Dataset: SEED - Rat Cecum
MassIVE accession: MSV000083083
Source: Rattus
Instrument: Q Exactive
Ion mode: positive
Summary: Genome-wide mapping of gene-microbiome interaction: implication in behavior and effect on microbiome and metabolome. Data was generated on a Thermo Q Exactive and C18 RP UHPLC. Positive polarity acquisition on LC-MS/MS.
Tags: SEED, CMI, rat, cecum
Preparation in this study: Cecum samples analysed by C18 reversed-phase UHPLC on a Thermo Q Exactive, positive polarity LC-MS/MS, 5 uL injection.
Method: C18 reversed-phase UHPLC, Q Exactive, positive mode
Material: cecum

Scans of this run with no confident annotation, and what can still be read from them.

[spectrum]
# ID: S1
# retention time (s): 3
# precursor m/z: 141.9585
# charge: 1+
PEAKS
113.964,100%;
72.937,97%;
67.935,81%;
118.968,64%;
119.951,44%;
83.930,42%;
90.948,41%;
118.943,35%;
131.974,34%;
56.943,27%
Likely inorganic or metal-containing ion.

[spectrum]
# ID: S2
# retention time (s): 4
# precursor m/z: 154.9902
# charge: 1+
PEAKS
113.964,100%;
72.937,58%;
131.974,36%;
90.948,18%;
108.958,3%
Likely inorganic or metal-containing ion.

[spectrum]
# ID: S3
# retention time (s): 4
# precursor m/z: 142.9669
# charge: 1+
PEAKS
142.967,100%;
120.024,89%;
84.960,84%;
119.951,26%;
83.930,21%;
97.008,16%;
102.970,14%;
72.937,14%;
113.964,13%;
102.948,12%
Likely inorganic or metal-containing ion.

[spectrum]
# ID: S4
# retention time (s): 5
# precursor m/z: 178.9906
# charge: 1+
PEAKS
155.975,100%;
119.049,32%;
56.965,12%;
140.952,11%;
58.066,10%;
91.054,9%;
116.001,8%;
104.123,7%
Likely inorganic or metal-containing ion.

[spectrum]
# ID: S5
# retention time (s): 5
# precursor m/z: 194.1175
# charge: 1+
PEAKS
194.117,100% = precursor;
135.044,70% = C8H7O2+ loss of C3H9N;
58.066,21% = C3H8N+;
136.047,3%;
107.049,2%
Tentatively (4-carboxyphenyl)methyl-trimethylazanium, C[N+](C)(C)Cc1ccc(C(=O)O)cc1 (C11H16NO2, [M]+).
Structure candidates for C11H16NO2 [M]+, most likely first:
- (4-carboxyphenyl)methyl-trimethylazanium, C[N+](C)(C)Cc1ccc(C(=O)O)cc1, p=0.58
- (3-carboxyphenyl)methyl-trimethylazanium, C[N+](C)(C)Cc1cccc(C(=O)O)c1, p=0.06
- not listed, p=0.36

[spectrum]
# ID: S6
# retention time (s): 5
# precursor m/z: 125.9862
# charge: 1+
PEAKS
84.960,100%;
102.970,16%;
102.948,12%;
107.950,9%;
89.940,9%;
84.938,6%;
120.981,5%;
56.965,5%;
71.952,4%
Likely inorganic or metal-containing ion.

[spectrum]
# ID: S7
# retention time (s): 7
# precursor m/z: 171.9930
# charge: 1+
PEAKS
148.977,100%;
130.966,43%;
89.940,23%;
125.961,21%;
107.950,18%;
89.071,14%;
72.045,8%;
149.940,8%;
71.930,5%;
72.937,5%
Likely inorganic or metal-containing ion.

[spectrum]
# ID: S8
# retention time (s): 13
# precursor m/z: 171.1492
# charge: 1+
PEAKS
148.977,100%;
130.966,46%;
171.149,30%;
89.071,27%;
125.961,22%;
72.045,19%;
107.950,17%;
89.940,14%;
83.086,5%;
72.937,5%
Best ion formula, uncertain: C9H19N2O+. Much of the strong signal is not assigned to this ion.
